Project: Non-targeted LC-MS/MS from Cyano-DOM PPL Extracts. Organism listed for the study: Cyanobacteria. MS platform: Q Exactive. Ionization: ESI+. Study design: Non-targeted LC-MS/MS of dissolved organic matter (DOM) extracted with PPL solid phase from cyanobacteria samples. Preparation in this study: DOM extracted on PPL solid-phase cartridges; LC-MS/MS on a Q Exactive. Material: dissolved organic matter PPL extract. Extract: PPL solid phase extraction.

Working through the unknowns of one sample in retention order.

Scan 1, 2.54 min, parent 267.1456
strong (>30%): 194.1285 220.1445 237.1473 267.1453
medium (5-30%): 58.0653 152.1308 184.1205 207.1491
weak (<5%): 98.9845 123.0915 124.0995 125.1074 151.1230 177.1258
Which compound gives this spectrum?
Ranked ion formulas (unconfirmed): C12H19N4O3+ (score 0.64, explains 95%). Top candidate: [M+H]+ of C12H18N4O3. Assuming C12H19N4O3+: main product ions: 194.1285 C10H16N3O+, 58.0653 C3H8N+. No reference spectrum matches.

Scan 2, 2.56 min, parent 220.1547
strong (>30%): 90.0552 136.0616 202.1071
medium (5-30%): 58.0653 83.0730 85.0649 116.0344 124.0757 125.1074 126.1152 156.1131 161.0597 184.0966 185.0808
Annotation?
Composition C10H22NO4+; not identified further. A better scan would help confirm this.

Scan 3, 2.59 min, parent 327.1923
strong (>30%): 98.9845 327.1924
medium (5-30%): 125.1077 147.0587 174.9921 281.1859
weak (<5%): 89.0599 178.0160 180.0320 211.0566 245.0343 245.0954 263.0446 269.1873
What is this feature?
Losses from the precursor: CH2O2 to 281.1859. Best ion formula, uncertain: C16H27N2O5+. This spectrum alone may not be enough to confirm it.

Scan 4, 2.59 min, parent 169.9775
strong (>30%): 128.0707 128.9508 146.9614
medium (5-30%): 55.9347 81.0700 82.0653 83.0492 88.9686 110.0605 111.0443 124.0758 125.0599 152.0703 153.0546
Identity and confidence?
Reads as iron adduct ion (FeC4H6N2O2+). Confidence 0.73.

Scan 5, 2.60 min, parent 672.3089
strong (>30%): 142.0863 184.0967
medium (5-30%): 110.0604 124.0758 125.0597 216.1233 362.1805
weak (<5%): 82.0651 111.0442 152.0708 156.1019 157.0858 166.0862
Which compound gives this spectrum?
Assigned ions: 362.1805 C16H28NO8+, 216.1233 C10H18NO4+, 184.0967 C9H14NO3+, 142.0863 C7H12NO2+, 125.0597 C7H9O2+, 124.0758 C7H10NO+. Likely formula C28H49NO17 ([M+H]+, ion C28H50NO17+). Class: Organooxygen compounds. Confidence 0.87.

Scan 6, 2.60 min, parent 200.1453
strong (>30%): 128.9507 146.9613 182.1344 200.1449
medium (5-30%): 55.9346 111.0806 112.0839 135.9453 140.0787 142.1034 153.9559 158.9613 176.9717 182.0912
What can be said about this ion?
Losses from the precursor: H2O to 182.1344. No formula scored well. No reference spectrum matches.

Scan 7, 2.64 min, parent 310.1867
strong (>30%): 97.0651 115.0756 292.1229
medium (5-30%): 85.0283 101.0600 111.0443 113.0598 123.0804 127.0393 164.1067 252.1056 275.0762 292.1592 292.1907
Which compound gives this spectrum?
Small ions: 115.0756 C6H11O2+, 97.0651 C6H9O+, 85.0283 C4H5O2+. No formula scored well. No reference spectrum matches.

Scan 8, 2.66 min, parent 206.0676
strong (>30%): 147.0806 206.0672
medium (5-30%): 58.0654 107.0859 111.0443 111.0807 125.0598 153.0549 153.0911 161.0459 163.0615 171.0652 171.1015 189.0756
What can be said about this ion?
Losses from the precursor: HNCO to 163.0615, CH3NO to 161.0459. Best ion formula, uncertain: C8H8N5O2+. This spectrum alone may not be enough to confirm it.

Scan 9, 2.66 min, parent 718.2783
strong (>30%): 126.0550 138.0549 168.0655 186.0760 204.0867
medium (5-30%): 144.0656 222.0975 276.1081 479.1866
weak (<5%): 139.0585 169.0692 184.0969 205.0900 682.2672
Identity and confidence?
Main product ions: 276.1081 C11H18NO7+, 204.0867 C8H14NO5+, 186.0760 C8H12NO4+, 168.0655 C8H10NO3+, 138.0549 C7H8NO2+, 126.0550 C6H8NO2+. Likely formula C28H47NO20 ([M+H]+, ion C28H48NO20+). Confidence 0.89.

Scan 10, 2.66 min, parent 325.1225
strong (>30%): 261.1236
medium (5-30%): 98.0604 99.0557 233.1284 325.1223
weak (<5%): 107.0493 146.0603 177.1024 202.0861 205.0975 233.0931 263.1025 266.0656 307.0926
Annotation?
Fragments: 261.1236 C14H17N2O3+, 99.0557 C4H7N2O+. Likely formula C15H20N2O4S ([M+H]+, ion C15H21N2O4S+). Confidence 0.78.

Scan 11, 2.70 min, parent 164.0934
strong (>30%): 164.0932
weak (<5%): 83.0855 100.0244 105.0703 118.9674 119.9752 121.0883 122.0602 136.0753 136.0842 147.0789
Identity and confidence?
Composition C7H10N5+; not identified further. A better scan would help confirm this.

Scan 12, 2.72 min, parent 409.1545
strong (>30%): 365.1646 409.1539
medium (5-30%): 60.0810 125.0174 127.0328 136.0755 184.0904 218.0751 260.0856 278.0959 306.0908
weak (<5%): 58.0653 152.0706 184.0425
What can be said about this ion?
Losses from the precursor: CO2 to 365.1646. Peaks explained: 365.1646 C17H25N4O3S+, 278.0959 C13H16N3O2S+, 218.0751 C11H12N3S+. Best ion formula, uncertain: C18H25N4O5S+. Confidence 0.87.

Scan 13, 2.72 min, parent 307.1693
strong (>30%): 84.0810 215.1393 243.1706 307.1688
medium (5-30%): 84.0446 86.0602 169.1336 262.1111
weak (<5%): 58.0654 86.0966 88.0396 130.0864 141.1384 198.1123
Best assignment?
Ranked ion formulas (unconfirmed): C13H27N2O4S+ (score 0.81, explains 100%). Top candidate: [M+H]+ of C13H26N2O4S. Assuming C13H27N2O4S+: main product ions: 262.1111 C11H20NO4S+, 243.1706 C12H23N2O3+, 215.1393 C10H19N2O3+, 169.1336 C9H17N2O+, 84.0810 C5H10N+, 84.0446 C4H6NO+. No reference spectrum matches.

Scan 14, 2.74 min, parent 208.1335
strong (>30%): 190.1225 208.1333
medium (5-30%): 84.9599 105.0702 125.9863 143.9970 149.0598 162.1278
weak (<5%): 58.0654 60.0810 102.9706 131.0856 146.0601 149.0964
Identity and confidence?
Losses from the precursor: H2O to 190.1225, CH2O2 to 162.1278, C3H9N to 149.0598. Composition C12H18NO2+; not identified further. A better scan would help confirm this. Confidence 0.98.

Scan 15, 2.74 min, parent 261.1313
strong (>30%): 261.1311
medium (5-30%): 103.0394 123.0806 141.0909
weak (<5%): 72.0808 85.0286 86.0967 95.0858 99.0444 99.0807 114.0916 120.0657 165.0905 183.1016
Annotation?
[M+Na]+ of C10H22O6, probably pentaethylene glycol, OCCOCCOCCOCCOCCO. Another ion of the same compound would help confirm this. Confidence 0.83.

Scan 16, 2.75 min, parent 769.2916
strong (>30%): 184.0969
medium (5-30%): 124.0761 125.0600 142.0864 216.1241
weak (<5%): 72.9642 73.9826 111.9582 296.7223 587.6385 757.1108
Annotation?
Small ions: 125.0600 C7H9O2+, 124.0761 C7H10NO+. No formula scored well. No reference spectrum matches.

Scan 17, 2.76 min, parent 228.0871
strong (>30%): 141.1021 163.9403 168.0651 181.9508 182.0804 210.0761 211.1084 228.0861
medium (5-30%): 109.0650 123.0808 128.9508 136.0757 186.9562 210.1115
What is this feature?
Losses from the precursor: H2O to 210.0761, CH2O2 to 182.0804, C2H4O2 to 168.0651. Likely formula C10H13NO5 ([M+H]+, ion C10H14NO5+).

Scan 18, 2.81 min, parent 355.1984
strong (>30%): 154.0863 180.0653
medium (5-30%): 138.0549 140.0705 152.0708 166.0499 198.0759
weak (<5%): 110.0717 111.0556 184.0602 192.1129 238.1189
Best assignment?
Main product ions: 180.0653 C9H10NO3+, 154.0863 C8H12NO2+. Best ion formula, uncertain: C16H27N4O5+. Confidence 0.51.

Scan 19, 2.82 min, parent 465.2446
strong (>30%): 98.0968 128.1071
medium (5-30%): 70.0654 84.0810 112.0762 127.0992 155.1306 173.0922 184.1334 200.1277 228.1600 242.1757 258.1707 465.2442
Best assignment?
Small ions: 112.0762 C6H10NO+, 98.0968 C6H12N+, 70.0654 C4H8N+. Ranked ion formulas (unconfirmed): C20H37N2O10+ (score 0.22, explains 100%). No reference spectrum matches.

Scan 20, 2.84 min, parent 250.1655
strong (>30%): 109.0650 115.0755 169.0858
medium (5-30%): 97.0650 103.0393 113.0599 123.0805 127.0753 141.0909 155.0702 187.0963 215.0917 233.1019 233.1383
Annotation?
Likely formula C11H20O5 ([M+NH4]+, ion C11H24NO5+). Confidence 0.84.

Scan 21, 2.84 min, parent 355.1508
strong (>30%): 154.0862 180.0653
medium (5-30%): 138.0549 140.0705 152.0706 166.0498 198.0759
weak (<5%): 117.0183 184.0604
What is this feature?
Likely formula C16H22N2O7 ([M+H]+, ion C16H23N2O7+). A better scan would help confirm this. Confidence 0.75.

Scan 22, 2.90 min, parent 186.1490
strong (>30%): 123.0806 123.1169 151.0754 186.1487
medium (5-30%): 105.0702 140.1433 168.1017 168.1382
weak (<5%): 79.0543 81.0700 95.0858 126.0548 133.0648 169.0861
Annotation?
Losses from the precursor: H2O to 168.1382, CH2O2 to 140.1433. Assigned ions: 168.1382 C10H18NO+, 123.1169 C9H15+, 123.0806 C8H11O+, 105.0702 C8H9+. Likely formula C10H19NO2 ([M+H]+, ion C10H20NO2+). Confidence 0.84.

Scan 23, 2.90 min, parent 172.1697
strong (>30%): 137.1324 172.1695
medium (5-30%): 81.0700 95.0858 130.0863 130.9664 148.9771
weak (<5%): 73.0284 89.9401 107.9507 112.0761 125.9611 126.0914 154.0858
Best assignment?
Losses from the precursor: H2O + NH3 to 137.1324. Peaks explained: 137.1324 C10H17+, 95.0858 C7H11+, 81.0700 C6H9+. Best ion formula, uncertain: C10H22NO+. Confidence 0.65.

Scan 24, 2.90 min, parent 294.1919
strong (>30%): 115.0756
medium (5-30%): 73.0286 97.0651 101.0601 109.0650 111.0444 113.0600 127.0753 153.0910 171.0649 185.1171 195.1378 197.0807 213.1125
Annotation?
Likely formula C13H24O6 ([M+NH4]+, ion C13H28NO6+). Confidence 0.86.

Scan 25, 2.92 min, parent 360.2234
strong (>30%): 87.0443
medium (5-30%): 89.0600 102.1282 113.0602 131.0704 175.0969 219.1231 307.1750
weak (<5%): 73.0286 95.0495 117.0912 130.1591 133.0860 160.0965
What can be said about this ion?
Best ion formula, uncertain: C14H34NO9+. Another ion of the same compound would help confirm this. Confidence 0.90.

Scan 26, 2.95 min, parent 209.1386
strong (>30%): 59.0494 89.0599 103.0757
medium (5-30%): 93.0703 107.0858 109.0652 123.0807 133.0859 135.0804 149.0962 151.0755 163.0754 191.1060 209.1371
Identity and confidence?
Assigned ions: 133.0859 C6H13O3+, 109.0652 C7H9O+, 103.0757 C5H11O2+, 93.0703 C7H9+, 89.0599 C4H9O2+, 59.0494 C3H7O+. [M+H]+ of C9H20O5; a weak lead is COCCOCCOCCOCCO or something close to it. Confidence 0.52.
Chance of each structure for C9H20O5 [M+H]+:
- COCCOCCOCCOCCO: 0.42
- not listed: 0.58

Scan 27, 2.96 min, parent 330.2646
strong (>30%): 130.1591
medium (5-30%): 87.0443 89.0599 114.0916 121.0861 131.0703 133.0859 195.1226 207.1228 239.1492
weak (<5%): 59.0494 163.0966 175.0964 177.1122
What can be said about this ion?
Main product ions: 130.1591 C8H20N+, 87.0443 C4H7O2+. Best ion formula, uncertain: C18H36NO4+. Confidence 0.89.

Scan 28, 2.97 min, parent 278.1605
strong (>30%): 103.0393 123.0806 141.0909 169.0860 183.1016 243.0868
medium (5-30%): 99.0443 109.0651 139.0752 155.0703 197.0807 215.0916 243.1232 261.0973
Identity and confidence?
Losses from the precursor: H2O + NH3 to 243.1232. Fragments: 183.1016 C10H15O3+, 169.0860 C9H13O3+, 141.0909 C8H13O2+, 139.0752 C8H11O2+, 123.0806 C8H11O+, 103.0393 C4H7O3+. Likely formula C12H20O6 ([M+NH4]+, ion C12H24NO6+). Confidence 0.86.

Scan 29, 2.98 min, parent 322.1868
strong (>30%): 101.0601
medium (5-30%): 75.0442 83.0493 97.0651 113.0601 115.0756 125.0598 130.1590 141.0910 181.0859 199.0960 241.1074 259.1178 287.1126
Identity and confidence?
Likely formula C14H24O7 ([M+NH4]+, ion C14H28NO7+). Confidence 0.83.
